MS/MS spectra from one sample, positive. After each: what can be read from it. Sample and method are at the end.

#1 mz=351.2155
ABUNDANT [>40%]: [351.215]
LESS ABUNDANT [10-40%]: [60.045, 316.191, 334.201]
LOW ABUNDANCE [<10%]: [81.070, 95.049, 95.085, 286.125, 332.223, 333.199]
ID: Small ions: 95.085 C7H11+, 81.070 C6H9+, 60.045 C2H6NO+. No formula scored well. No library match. Eluted at 214 s.

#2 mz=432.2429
ABUNDANT [>40%]: [118.086 [C5H12NO2+], 146.027 [C5H8NO2S+], 293.211 [C18H29O3+], 300.126 [C14H22NO4S+]]
LESS ABUNDANT [10-40%]: [81.070 [C6H9+], 95.086 [C7H11+], 151.112 [C10H15O+], 242.121 [C12H20NO2S+], 414.232 [C21H36NO5S+ (H2O lost)], 432.238 [C21H38NO6S+ precursor]]
ID: Best ion formula, uncertain: C21H38NO6S+. A better scan would help confirm this. Eluted at 215 s.

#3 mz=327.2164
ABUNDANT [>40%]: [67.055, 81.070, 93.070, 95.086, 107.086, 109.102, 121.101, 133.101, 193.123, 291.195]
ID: Losses from the precursor: 2 H2O to 291.195. Small ions: 109.102 C8H13+, 107.086 C8H11+, 95.086 C7H11+, 93.070 C7H9+, 81.070 C6H9+, 67.055 C5H7+. No formula scored well. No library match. Eluted at 215 s.

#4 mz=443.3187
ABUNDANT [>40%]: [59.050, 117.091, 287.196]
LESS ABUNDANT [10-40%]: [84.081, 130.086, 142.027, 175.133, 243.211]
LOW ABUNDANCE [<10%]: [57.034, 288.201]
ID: Small ions: 130.086 C6H12NO2+, 84.081 C5H10N+, 59.050 C3H7O+, 57.034 C3H5O+. No formula scored well. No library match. Eluted at 218 s.

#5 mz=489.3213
ABUNDANT [>40%]: [133.101, 144.066, 159.117 [C12H15+], 161.133 [C12H17+], 173.133 [C13H17+]]
LESS ABUNDANT [10-40%]: [95.086 [C7H11+], 119.086 [C9H11+], 145.101 [C11H13+], 187.148 [C14H19+], 372.262]
ID: Likely formula C29H44O6 ([M+H]+, ion C29H45O6+). Class: Prenol lipids. Eluted at 218 s.
Structure candidates for C29H44O6 [M+H]+, most likely first: CC1(C)CCC2(C(=O)O)CCC3=C(CCC4C3(C)CCC3C4(C)CC(O)C(O)C3(C)C(=O)O)C2C1, p=0.28 | other, p=0.72

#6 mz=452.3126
ABUNDANT [>40%]: [452.315 [C24H42N3O5+ precursor]]
LESS ABUNDANT [10-40%]: [110.071 [C5H8N3+], 111.055 [C5H7N2O+], 156.077 [C6H10N3O2+], 157.061 [C6H9N2O3+], 406.307 [C23H40N3O3+ (CH2O2 lost)]]
LOW ABUNDANCE [<10%]: [57.070 [C4H9+], 81.070 [C6H9+], 84.081 [C5H10N+], 95.086 [C7H11+]]
ID: Likely formula C24H41N3O5 ([M+H]+, ion C24H42N3O5+). A better scan would help confirm this. Eluted at 219 s.

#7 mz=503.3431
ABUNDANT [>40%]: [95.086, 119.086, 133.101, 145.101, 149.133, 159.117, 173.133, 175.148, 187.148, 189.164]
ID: Small ions: 173.133 C13H17+, 159.117 C12H15+, 149.133 C11H17+, 145.101 C11H13+, 119.086 C9H11+, 95.086 C7H11+. No formula scored well. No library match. Eluted at 223 s.

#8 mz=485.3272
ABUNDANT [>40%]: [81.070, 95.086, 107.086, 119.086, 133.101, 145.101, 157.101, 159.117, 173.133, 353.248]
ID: Small ions: 173.133 C13H17+, 159.117 C12H15+, 157.101 C12H13+, 145.101 C11H13+, 119.086 C9H11+, 107.086 C8H11+, 95.086 C7H11+, 81.070 C6H9+. No formula scored well. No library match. Eluted at 223 s.

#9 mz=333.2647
ABUNDANT [>40%]: [67.055 [C5H7+], 81.070 [C6H9+], 95.086 [C7H11+], 109.101 [C8H13+], 149.060, 279.232 [C18H31O2+ (3 H2O lost)]]
LESS ABUNDANT [10-40%]: [121.101, 123.117 [C9H15+], 135.081 [C9H11O+], 261.221 [C18H29O+ (H8O4 lost)]]
ID: Tentatively 9,10,11-trihydroxyoctadecanoic acid, CCCCCCCC(O)C(O)C(O)CCCCCCCC(=O)O or a related isomer (C18H36O5, [M+H]+). Class: Fatty Acyls. Eluted at 229 s.
Structure candidates for C18H36O5 [M+H]+, most likely first: 9,10,11-trihydroxyoctadecanoic acid, CCCCCCCC(O)C(O)C(O)CCCCCCCC(=O)O, p=0.11 | Isophloionolic acid, O=C(O)CCCCCCCC(O)C(O)CCCCCCCCO, p=0.05 | 9,10,12-trihydroxyoctadecanoic acid, CCCCCCC(O)CC(O)C(O)CCCCCCCC(=O)O, p=0.03 | other, p=0.81

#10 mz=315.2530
ABUNDANT [>40%]: [67.055 [C5H7+], 81.070 [C6H9+], 95.086 [C7H11+], 279.232 [C18H31O2+ (2 H2O lost)]]
LESS ABUNDANT [10-40%]: [85.101 [C6H13+], 109.101 [C8H13+], 113.096 [C7H13O+], 123.117 [C9H15+], 149.060, 149.133 [C11H17+]]
ID: Likely formula C18H34O4 ([M+H]+, ion C18H35O4+). Class: Fatty Acyls. Eluted at 239 s.

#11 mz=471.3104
ABUNDANT [>40%]: [95.086 [C7H11+], 121.101, 140.068, 159.117 [C12H15+], 163.148 [C12H19+], 173.133 [C13H17+], 175.148 [C13H19+], 187.148 [C14H19+], 407.295 [C28H39O2+ (CH2O2 + H2O lost)], 425.306 [C28H41O3+ (CH2O2 lost)]]
ID: The ion is C29H43O5+. Eluted at 242 s.

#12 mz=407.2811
ABUNDANT [>40%]: [173.117 [C9H17O3+], 189.112 [C9H17O4+], 243.138, 353.248 [C24H33O2+ (3 H2O lost)], 371.258 [C24H35O3+ (2 H2O lost)]]
LESS ABUNDANT [10-40%]: [125.096 [C8H13O+], 155.107 [C9H15O2+], 307.241 [C23H31+], 335.237 [C24H31O+ (H8O4 lost)], 354.251]
ID: Likely 3-alpha-7-beta-12-keto, CC(CCC(=O)O)C1CCC2C3C(O)CC4CC(O)CCC4(C)C3CC(=O)C12C or a close isomer (C24H38O5, [M+H]+). Eluted at 242 s.
Structure candidates for C24H38O5 [M+H]+, most likely first: 3-alpha-7-beta-12-keto, CC(CCC(=O)O)C1CCC2C3C(O)CC4CC(O)CCC4(C)C3CC(=O)C12C, p=0.49 | 3alpha,12beta-Dihydroxy-11-oxo-5beta-cholan-24-oic Acid, CC(CCC(=O)O)C1CCC2C3CCC4CC(O)CCC4(C)C3C(=O)C(O)C12C, p=0.13 | 3alpha,9alpha-Dihydroxy-11-oxo-5beta-cholan-24-oic Acid, CC(CCC(=O)O)C1CCC2C3CCC4CC(O)CCC4(C)C3(O)C(=O)CC12C, p=0.06 | CC(CCC(=O)O)C1CC(=O)C2C3CCC4CC(O)CCC4(C)C3CC(O)C12C, p=0.06 | other, p=0.26

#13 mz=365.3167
ABUNDANT [>40%]: [72.081 [C4H10N+], 204.175 [C14H22N+], 267.207 [C15H27N2O2+ (C7H14 lost)], 347.306 [C22H39N2O+ (H2O lost)]]
LESS ABUNDANT [10-40%]: [70.066 [C4H8N+], 71.086 [C5H11+], 138.128 [C9H16N+], 268.210, 330.279 [C22H36NO+ (H2O + NH3 lost)], 348.310]
ID: Best ion formula, uncertain: C22H41N2O2+. Eluted at 257 s.

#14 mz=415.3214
ABUNDANT [>40%]: [397.310 [C27H41O2+ (H2O lost)]]
LESS ABUNDANT [10-40%]: [81.070 [C6H9+], 95.086 [C7H11+], 107.086 [C8H11+], 118.086, 145.101 [C11H13+], 159.117 [C12H15+], 213.164 [C16H21+], 398.314, 415.322 [C27H43O3+ precursor]]
ID: Likely trihydroxycholestanoic acid, CC(CCCC(C)C1CCC2C3C(O)CC4CC(O)CCC4(C)C3CC(O)C12C)C(=O)O or a close isomer (C27H46O5, [M+H-2H2O]+). Eluted at 263 s.
Structure candidates for C27H46O5 [M+H-2H2O]+, most likely first: trihydroxycholestanoic acid, CC(CCCC(C)C1CCC2C3C(O)CC4CC(O)CCC4(C)C3CC(O)C12C)C(=O)O, p=0.21 | CC(CCCC(C)C1CC(O)C2C3C(O)CC4CC(O)CCC4(C)C3CCC12C)C(=O)O, p=0.06 | CCC1C(O)C2C(CC(O)C3(C)C(C(C)CC(C)C(=O)O)CCC23)C2(C)CCC(O)CC12, p=0.04 | other, p=0.69

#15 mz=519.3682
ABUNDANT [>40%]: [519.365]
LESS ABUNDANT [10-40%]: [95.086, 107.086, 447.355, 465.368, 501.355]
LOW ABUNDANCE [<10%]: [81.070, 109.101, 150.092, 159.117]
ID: Small ions: 159.117 C12H15+, 109.101 C8H13+, 107.086 C8H11+, 95.086 C7H11+, 81.070 C6H9+. No formula scored well. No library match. Eluted at 269 s.

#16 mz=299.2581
ABUNDANT [>40%]: [69.070 [C5H9+], 81.070 [C6H9+], 83.086 [C6H11+], 95.086 [C7H11+], 97.101 [C7H13+], 109.101 [C8H13+], 121.101, 225.133]
LESS ABUNDANT [10-40%]: [107.086 [C8H11+], 135.117 [C10H15+]]
ID: The ion is C18H35O3+. Eluted at 272 s.

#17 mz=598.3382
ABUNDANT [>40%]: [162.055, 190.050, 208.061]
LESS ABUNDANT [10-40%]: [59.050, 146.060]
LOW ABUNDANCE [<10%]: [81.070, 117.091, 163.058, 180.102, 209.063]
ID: Small ions: 81.070 C6H9+, 59.050 C3H7O+. No formula scored well. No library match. Eluted at 274 s.

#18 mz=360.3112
ABUNDANT [>40%]: [81.070 [C6H9+], 95.086 [C7H11+], 109.101 [C8H13+], 123.117 [C9H15+], 163.075, 279.232 [C18H31O2+ (C2H11NO2 lost)]]
LESS ABUNDANT [10-40%]: [67.055 [C5H7+], 121.101, 135.117 [C10H15+], 261.221 [C18H29O+ (C2H13NO3 lost)]]
ID: Likely formula C20H38O4 ([M+NH4]+, ion C20H42NO4+). Eluted at 279 s.

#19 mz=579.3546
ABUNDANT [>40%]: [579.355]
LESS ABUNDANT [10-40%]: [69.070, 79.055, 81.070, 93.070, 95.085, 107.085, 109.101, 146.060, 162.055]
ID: Small ions: 109.101 C8H13+, 107.085 C8H11+, 95.085 C7H11+, 93.070 C7H9+, 81.070 C6H9+, 79.055 C6H7+, 69.070 C5H9+. No formula scored well. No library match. Eluted at 289 s.

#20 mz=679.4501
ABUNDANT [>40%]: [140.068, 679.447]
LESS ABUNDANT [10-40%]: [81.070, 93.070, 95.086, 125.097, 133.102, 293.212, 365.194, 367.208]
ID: Small ions: 125.097 C8H13O+, 95.086 C7H11+, 93.070 C7H9+, 81.070 C6H9+. No formula scored well. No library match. Eluted at 295 s.

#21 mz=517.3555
ABUNDANT [>40%]: [517.353 [C31H49O6+ precursor]]
LESS ABUNDANT [10-40%]: [67.055 [C5H7+], 81.070 [C6H9+], 93.070 [C7H9+], 95.086 [C7H11+], 109.101 [C8H13+], 121.102, 293.209, 295.152, 297.165]
ID: Best ion formula, uncertain: C31H49O6+. A better scan would help confirm this. Eluted at 303 s.

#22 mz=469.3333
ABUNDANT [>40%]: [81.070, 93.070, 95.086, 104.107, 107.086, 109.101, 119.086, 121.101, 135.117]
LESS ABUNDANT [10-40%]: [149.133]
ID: Small ions: 149.133 C11H17+, 135.117 C10H15+, 119.086 C9H11+, 109.101 C8H13+, 107.086 C8H11+, 104.107 C5H14NO+, 95.086 C7H11+, 93.070 C7H9+, 81.070 C6H9+. No formula scored well. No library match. Eluted at 304 s.

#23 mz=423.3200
ABUNDANT [>40%]: [81.070 [C6H9+], 85.029 [C4H5O2+], 95.086 [C7H11+], 109.101 [C8H13+], 119.086 [C9H11+], 121.101, 145.101 [C11H13+], 149.096 [C10H13O+], 173.133 [C13H17+], 201.164 [C15H21+]]
ID: Best ion formula, uncertain: C24H43N2O4+. A better scan would help confirm this. Eluted at 304 s.

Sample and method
Organism or sample type: Mus musculus
Acquired on: Q Exactive
Study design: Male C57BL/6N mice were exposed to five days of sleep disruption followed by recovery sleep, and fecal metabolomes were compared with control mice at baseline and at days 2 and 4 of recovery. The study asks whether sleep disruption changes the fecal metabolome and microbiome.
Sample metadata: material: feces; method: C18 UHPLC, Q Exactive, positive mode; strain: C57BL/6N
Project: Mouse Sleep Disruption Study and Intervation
Tags: Sleep Disruption
Accession: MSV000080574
